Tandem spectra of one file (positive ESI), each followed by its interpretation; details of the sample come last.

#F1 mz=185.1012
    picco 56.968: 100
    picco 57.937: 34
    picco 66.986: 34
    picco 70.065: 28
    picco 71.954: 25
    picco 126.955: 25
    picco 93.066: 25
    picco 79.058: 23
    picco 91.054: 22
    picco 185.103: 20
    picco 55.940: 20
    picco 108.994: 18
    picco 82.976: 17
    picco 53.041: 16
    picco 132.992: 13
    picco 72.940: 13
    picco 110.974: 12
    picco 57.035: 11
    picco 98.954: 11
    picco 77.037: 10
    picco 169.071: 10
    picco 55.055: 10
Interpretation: Small ions: 55.055 C4H7+. Elutes at 1212 s.

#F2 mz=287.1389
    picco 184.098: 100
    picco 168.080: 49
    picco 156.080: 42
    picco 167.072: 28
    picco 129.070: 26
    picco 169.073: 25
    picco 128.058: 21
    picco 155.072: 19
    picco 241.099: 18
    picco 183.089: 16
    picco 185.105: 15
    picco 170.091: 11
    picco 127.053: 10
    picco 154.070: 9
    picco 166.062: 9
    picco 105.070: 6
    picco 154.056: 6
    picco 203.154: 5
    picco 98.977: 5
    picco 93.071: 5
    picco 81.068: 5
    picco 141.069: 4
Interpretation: Neutral losses: C2H6O to 241.099. Ranked ion formulas (unconfirmed): C16H19N2O3+ 0.81. If right, neutral C16H18N2O3, [M+H]+. Assuming C16H19N2O3+: peaks explained: 241.099 C14H13N2O2+, 203.154 C13H19N2+, 184.098 C9H14NO3+, 168.080 C12H10N+, 156.080 C11H10N+, 141.069 C11H9+, 129.070 C10H9+, 127.053 C10H7+, 105.070 C8H9+. Elutes at 1208 s.

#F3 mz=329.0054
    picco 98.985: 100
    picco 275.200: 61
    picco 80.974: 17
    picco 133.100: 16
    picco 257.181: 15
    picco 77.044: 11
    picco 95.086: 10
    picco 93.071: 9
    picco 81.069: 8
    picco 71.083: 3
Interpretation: Small ions: 95.086 C7H11+, 93.071 C7H9+. Elutes at 1211 s.

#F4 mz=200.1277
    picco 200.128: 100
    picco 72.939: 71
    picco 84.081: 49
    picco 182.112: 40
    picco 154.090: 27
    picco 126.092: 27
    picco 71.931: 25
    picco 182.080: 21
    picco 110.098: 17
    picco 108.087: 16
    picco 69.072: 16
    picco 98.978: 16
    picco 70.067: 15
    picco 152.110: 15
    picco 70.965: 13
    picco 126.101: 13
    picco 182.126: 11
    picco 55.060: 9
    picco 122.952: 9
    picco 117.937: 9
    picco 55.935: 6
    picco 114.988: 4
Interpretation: Best ion formula, uncertain: C10H18NO3+. Some main peaks are unassigned, so the spectrum may be mixed. Elutes at 1206 s.

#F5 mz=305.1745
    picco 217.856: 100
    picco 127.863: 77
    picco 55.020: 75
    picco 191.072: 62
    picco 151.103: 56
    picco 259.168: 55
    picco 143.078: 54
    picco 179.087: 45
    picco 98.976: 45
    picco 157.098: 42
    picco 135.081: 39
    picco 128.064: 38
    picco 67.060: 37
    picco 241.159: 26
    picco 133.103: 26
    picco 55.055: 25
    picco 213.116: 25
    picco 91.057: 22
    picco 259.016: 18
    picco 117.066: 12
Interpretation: Best ion formula, uncertain: C18H25O4+. Some main peaks are unassigned, so the spectrum may be mixed. Elutes at 1203 s.

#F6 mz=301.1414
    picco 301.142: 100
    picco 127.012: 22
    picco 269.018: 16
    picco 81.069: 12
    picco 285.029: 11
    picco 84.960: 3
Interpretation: Composition C16H22NaO4+; not identified further. Another ion of the same compound would help confirm this. Elutes at 1206 s.

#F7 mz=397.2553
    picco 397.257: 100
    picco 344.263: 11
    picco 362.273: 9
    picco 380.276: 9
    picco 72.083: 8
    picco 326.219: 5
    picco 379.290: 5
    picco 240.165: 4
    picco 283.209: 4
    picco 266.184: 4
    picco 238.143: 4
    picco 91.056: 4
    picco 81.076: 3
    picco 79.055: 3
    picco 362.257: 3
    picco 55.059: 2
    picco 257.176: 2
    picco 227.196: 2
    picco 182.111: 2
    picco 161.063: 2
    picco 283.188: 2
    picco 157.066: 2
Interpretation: Small ions: 79.055 C6H7+. Elutes at 1207 s.

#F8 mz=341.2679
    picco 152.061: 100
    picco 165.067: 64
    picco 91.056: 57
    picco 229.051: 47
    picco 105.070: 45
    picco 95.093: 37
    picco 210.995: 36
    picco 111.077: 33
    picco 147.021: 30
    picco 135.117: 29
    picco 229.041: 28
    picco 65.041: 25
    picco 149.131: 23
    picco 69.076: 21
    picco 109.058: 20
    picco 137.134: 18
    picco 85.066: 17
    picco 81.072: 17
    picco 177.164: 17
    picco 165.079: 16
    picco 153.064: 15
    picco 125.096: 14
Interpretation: Best ion formula, uncertain: C20H37O4+. Elutes at 1210 s.

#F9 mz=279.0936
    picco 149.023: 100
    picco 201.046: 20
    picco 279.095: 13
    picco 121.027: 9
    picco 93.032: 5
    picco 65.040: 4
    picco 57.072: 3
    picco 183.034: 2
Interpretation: Composition C18H16OP+; not identified further. Some main peaks are unassigned, so the spectrum may be mixed. Elutes at 1206 s.

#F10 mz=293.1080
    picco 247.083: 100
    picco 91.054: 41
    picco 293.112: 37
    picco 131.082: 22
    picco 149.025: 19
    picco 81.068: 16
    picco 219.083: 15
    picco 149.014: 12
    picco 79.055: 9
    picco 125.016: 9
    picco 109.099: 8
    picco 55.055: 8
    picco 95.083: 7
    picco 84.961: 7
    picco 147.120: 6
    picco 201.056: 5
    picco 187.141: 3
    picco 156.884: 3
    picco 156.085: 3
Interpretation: Small ions: 91.054 C7H7+, 79.055 C6H7+, 55.055 C4H7+. Possible markers: 91.054 (benzyl or tropylium). Elutes at 1209 s.

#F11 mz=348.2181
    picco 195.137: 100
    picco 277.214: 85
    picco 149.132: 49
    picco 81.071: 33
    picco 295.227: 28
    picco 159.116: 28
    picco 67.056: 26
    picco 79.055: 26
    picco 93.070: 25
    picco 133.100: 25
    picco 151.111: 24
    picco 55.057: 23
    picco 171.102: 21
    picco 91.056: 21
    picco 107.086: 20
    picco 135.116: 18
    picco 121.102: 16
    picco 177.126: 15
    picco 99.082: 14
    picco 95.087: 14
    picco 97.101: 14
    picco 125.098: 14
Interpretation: Small ions: 149.132 C11H17+, 121.102 C9H13+, 107.086 C8H11+, 99.082 C6H11O+, 97.101 C7H13+, 93.070 C7H9+, 79.055 C6H7+. Elutes at 1213 s.

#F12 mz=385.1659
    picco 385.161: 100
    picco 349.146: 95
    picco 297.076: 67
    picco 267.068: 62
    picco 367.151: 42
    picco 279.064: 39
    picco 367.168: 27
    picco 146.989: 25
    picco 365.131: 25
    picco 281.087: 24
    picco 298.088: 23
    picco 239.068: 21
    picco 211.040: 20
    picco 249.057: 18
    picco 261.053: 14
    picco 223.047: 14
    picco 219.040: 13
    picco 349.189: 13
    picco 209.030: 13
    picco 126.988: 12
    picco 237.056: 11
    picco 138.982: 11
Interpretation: Neutral losses: HCl to 349.189, 2 H2O to 349.146. Elutes at 1212 s.

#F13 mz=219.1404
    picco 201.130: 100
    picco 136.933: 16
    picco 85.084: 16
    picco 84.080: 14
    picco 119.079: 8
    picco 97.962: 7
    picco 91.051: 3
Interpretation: Neutral losses: H2O to 201.130. Elutes at 1209 s.

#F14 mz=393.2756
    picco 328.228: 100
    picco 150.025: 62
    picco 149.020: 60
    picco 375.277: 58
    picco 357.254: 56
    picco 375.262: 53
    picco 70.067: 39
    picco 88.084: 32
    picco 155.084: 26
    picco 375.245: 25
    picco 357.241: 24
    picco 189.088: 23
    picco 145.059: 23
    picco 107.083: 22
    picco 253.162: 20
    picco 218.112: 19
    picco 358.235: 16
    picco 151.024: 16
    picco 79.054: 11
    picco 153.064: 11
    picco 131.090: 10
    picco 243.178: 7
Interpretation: Neutral losses: 2 H2O to 357.254. Small ions: 79.054 C6H7+. Elutes at 1208 s.

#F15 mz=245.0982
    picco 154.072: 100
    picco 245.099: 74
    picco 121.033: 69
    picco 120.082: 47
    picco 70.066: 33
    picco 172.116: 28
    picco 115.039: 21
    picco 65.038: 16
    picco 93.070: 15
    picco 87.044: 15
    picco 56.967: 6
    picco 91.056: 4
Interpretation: Small ions: 120.082 C8H10N+, 93.070 C7H9+, 87.044 C4H7O2+, 70.066 C4H8N+, 65.038 C5H5+. Possible markers: 120.082 (phenylalanine immonium), 70.066 (proline immonium). Elutes at 1209 s.

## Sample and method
Source given for the study: vinegar
MS platform: Agilent 5977B,  TripleTOF5600
Material: commercial vinegar
Title: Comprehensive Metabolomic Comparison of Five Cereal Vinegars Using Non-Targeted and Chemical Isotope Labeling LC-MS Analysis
